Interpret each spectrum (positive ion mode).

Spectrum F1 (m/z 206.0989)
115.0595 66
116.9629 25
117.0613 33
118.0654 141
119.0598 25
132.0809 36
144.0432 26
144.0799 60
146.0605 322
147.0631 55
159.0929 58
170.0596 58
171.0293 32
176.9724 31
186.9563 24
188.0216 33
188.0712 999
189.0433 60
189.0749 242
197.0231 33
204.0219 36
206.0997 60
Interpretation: By mass alone: 144.0799 C10H10N+, 118.0654 C8H8N+. Retention 1.5 min.

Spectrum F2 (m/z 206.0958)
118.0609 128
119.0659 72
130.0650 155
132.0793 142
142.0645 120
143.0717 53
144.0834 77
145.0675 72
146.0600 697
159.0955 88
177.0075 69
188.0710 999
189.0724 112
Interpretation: By mass alone: 130.0650 C9H8N+. Often a marker: 130.0650 (indole methylene); isomers are possible. Retention 1.5 min.

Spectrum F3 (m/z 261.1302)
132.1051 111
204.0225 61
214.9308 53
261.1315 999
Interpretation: Ion formula probably C10H22NaO6+. This ion alone may not settle the call. Retention 1.6 min.

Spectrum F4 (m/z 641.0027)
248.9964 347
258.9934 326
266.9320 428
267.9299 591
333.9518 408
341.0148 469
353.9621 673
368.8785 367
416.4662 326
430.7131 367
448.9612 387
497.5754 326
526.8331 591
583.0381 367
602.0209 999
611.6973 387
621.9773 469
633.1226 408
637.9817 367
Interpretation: Likely inorganic or metal-containing ion. Estimated probability 0.65. Retention 1.6 min.

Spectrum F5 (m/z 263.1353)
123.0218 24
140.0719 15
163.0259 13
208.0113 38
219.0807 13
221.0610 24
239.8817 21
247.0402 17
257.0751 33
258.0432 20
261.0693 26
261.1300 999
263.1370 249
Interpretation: Ion formula probably C12H20N2NaO3+. This ion alone may not settle the call. Retention 1.8 min.

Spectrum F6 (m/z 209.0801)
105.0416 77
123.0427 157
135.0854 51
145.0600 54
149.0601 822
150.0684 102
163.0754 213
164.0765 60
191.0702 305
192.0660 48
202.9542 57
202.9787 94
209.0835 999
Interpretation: Precursor loses H2O to 191.0702, CH2O2 to 163.0754. Candidate ion formulas, none certain: C11H13O4+ (44% of fragment height). If C11H13O4+: main product ions: 191.0702 C11H11O3+, 163.0754 C10H11O2+, 149.0601 C9H9O2+. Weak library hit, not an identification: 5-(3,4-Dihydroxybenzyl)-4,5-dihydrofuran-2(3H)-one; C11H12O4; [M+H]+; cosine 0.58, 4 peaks. Retention 1.8 min.

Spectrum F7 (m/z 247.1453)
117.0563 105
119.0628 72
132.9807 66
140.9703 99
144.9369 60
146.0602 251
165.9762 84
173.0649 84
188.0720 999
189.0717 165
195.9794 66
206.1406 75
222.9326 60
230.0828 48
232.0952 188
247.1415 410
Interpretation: Composition C14H19N2O2+; not identified further. This scan alone may not settle the call. Retention 1.8 min.

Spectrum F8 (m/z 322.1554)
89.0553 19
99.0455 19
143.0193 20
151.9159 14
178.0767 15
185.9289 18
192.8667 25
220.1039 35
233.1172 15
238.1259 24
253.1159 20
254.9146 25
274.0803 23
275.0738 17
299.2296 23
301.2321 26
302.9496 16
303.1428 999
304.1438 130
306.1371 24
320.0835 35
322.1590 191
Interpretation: Ion formula probably C19H20N3O2+. This scan alone may not settle the call. Retention 1.9 min.

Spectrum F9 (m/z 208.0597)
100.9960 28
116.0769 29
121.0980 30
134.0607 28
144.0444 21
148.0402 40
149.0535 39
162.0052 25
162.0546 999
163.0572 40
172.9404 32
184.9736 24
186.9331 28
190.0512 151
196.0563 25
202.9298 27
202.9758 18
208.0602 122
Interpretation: Ion C10H10NO4+, likely [M+H]+ of C10H9NO4; structure open. This scan alone may not settle the call. Estimated probability 0.91. Retention 2.0 min.
Assigned peaks: 162.0546 C9H8NO2+ (CH2O2 lost) | 208.0602 C10H10NO4+ (precursor)

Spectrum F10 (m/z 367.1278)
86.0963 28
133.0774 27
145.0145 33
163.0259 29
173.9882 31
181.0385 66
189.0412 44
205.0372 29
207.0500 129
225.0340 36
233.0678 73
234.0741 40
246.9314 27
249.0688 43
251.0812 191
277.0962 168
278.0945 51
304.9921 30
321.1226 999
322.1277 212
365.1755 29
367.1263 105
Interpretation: Ion formula probably C20H19N2O5+. This scan alone may not settle the call. Estimated probability 0.79. Retention 2.1 min.
Assigned peaks: 251.0812 C15H11N2O2+ | 277.0962 C17H13N2O2+ (C3H6O3 lost) | 321.1226 C19H17N2O3+ (CH2O2 lost) | 367.1263 C20H19N2O5+ (precursor)

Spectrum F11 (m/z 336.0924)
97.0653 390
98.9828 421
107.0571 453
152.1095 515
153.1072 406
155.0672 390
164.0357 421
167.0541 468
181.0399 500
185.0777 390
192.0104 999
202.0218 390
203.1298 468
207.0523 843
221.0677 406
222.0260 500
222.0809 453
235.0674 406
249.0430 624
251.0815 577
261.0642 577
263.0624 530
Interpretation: By mass alone: 97.0653 C6H9O+. Retention 2.1 min.

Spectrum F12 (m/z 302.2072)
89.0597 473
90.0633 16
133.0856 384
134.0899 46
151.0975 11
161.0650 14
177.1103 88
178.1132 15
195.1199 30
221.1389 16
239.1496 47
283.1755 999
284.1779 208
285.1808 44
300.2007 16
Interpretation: Probably not a sample metabolite as such: magnesium adduct ion, MgC16H31O2Na+. Estimated probability 0.53. Retention 2.1 min.

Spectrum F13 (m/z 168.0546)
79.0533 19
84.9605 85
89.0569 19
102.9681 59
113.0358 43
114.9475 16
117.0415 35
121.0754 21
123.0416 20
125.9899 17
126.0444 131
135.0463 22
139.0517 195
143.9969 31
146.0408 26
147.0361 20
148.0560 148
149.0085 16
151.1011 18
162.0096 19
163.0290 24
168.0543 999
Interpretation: Precursor loses C2H2O to 126.0444. By mass alone: 79.0533 C6H7+. Retention 2.1 min.

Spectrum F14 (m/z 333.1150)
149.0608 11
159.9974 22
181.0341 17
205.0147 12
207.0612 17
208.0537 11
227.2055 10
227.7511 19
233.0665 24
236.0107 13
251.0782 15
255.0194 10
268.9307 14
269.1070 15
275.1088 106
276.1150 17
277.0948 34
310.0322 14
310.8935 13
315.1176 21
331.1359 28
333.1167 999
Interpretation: Ion formula probably C12H22NaO9+. This scan alone may not settle the call. Retention 2.1 min.

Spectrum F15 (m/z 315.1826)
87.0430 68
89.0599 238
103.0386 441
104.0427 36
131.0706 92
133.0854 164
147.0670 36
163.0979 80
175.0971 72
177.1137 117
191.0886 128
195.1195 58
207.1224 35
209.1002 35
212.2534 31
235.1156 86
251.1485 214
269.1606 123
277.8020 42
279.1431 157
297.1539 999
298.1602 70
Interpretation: Probably not a sample metabolite as such: magnesium adduct ion, MgC15H31O3S+. Estimated probability 0.50. Retention 2.1 min.

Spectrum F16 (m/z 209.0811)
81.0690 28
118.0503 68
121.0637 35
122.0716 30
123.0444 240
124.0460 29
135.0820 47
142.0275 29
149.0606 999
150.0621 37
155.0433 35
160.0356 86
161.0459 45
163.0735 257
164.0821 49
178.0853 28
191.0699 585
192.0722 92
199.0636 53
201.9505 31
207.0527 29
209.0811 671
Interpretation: Composition C11H13O4+; not identified further. This scan alone may not settle the call. Retention 2.2 min.

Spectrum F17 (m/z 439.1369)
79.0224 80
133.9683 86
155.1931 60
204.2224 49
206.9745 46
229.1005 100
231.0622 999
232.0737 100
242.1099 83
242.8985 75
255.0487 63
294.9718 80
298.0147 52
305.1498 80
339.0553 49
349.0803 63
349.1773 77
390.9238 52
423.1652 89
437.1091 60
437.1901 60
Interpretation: Ion formula probably C22H24NaO8+. This scan alone may not settle the call. Estimated probability 0.80. Retention 2.2 min.
Assigned peaks: 229.1005 C18H13+ | 231.0622 C11H12NaO4+ | 232.0737 C13H12O4+• | 255.0487 C11H11O7+ | 305.1498 C19H22NaO2+

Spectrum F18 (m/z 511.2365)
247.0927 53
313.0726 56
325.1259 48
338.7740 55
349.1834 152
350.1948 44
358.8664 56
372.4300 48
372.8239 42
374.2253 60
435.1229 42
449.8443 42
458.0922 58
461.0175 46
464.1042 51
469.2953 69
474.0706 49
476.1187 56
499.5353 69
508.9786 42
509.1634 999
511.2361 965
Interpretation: Ion formula probably C20H40NaO13+. This ion alone may not settle the call. Retention 2.2 min.

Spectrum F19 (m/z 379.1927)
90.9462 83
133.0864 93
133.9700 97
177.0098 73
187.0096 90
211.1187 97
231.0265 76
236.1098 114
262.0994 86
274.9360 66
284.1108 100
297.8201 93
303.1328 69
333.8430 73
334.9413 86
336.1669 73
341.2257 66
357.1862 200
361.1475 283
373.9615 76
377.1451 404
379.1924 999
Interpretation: Ion formula probably C15H32NaO9+. This ion alone may not settle the call. Retention 2.2 min.

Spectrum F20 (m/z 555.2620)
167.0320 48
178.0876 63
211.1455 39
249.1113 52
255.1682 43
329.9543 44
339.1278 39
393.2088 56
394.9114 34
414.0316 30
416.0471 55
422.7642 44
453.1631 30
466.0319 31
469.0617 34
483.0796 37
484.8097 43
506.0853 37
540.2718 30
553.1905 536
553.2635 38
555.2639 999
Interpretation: Ion formula probably C22H44NaO14+. This ion alone may not settle the call. Retention 2.4 min.

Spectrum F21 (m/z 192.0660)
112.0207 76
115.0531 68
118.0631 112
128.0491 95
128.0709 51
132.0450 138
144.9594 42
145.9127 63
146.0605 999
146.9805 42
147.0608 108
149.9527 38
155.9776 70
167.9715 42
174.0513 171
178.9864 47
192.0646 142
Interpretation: Ion C10H10NO3+, likely [M+H]+ of C10H9NO3; structure open. This scan alone may not settle the call. Estimated probability 0.93. Retention 2.4 min.
Ranked candidates for C10H9NO3 [M+H]+: (2-oxo-2,3-dihydro-1H-indol-3-yl)acetic acid, O=C(O)CC1C(O)=Nc2ccccc21: 20% | 3-oxo-2,4-dihydro-1H-quinoline-2-carboxylic acid, O=C(O)C1Nc2ccccc2CC1=O: 6% | 2-oxo-1,2,3,4-tetrahydroquinoline-4-carboxylic acid, O=C(O)C1CC(O)=Nc2ccccc21: 3% | 5-hydroxyindole-3-acetic acid, O=C(O)Cc1c[nH]c2ccc(O)cc12: 3% | none of these: 68%
Assigned peaks: 115.0531 C9H7+ (CH3NO3 lost) | 128.0491 C9H6N+ (CH2O2 + H2O lost) | 132.0450 C8H6NO+ (C2H4O2 lost) | 146.0605 C9H8NO+ (CH2O2 lost) | 192.0646 C10H10NO3+ (precursor)

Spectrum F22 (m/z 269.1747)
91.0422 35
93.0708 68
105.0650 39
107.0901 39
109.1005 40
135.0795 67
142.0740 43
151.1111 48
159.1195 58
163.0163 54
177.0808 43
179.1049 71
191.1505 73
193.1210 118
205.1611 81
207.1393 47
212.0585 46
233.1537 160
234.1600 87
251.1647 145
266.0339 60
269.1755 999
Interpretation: Composition C15H25O4+; not identified further. Retention 2.4 min.

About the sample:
Organism or sample type: Homo sapiens
Acquired on: maXis impact HD
Method: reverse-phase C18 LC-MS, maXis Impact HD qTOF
Material: stool (fecal swab)
Extract: 90% ethanol-water
Data set: American Gut Phase 1 - Metabolomics
Keywords: human, stool, fecal, metabolome
MassIVE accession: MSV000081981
